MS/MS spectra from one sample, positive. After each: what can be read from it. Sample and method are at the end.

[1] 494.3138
above 40% of base peak: 245.1556 [C16H21O2+] 287.1660 [C18H23O3+] 312.1980 330.2075 [C20H28NO3+]
10-40%: 109.1021 [C8H13+] 134.0615 [C8H8NO+] 136.0766 [C8H10NO+] 151.1133 [C10H15O+] 159.0805 [C11H11O+] 161.0609 [C10H9O2+] 165.0558 [C9H9O3+] 174.0927 [C11H12NO+] 203.0711 [C12H11O3+] 246.1606 258.1880 [C17H24NO+] 277.2179 [C18H29O2+] 288.1702 304.1947 [C18H26NO3+] 313.1857 314.1873 331.2121 376.2133 [C21H30NO5+] 394.2774 [C26H36NO2+] 395.2634 [C26H35O3+ loss of CH9NO4] 412.2895 [C26H38NO3+ loss of CH6O4]
below 10%: 93.0715 [C7H9+] 131.0868 [C10H11+] 135.1173 [C10H15+] 149.1340 [C11H17+] 157.0644 [C11H9O+] 163.1129 [C11H15O+] 171.0816 [C12H11O+] 180.1042 [C10H14NO2+] 295.1726 413.2880 [C23H41O6+ loss of C4H3NO] 477.3329
Which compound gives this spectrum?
Ion C27H44NO7+, likely [M+H]+ of C27H43NO7; structure open. This scan alone may not settle the call. Confidence 0.81. tR 4.7 min.

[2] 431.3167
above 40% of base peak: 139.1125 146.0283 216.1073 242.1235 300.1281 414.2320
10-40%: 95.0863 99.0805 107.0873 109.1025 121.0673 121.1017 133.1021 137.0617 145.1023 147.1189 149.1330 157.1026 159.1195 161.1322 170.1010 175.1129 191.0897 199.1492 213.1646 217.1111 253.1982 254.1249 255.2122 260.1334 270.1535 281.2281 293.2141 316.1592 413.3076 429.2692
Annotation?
Tentative composition C27H43O4+. Much of the strong signal is not assigned to this ion. tR 4.7 min.

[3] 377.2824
above 40% of base peak: 121.1023 [C9H13+] 243.1756 [C17H23O+] 271.1704 342.2449 [C22H32NO2+ loss of H2O + NH3] 359.2698 [C22H35N2O2+ loss of H2O]
10-40%: 93.0707 [C7H9+] 95.0859 [C7H11+] 105.0704 [C8H9+] 107.0865 [C8H11+] 119.0863 [C9H11+] 131.0861 [C10H11+] 143.0859 [C11H11+] 145.1026 [C11H13+] 147.0822 [C10H11O+] 149.0967 [C10H13O+] 157.1028 [C12H13+] 159.0815 [C11H11O+] 159.1185 [C12H15+] 161.0979 [C11H13O+] 163.0756 [C10H11O2+] 169.1016 [C13H13+] 171.1197 [C13H15+] 173.0973 [C12H13O+] 175.0775 [C11H11O2+] 183.1181 [C14H15+] 187.1134 [C13H15O+] 189.0924 [C12H13O2+] 201.0919 [C13H13O2+] 201.1272 [C14H17O+] 203.1075 [C13H15O2+] 206.1179 [C12H16NO2+] 215.1089 225.1658 253.1597 343.2459 357.2708
Identity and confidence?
Ion C22H37N2O3+, likely [M+H]+ of C22H36N2O3; structure open. Confidence 0.71. tR 4.7 min.

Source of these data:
Source: Mus musculus
Acquired on: maXis
Preparation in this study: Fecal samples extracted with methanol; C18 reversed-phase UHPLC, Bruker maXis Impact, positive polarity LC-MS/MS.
Extract: methanol
Method: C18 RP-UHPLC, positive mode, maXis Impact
Material: feces
Study: SEED Mouse Fecal
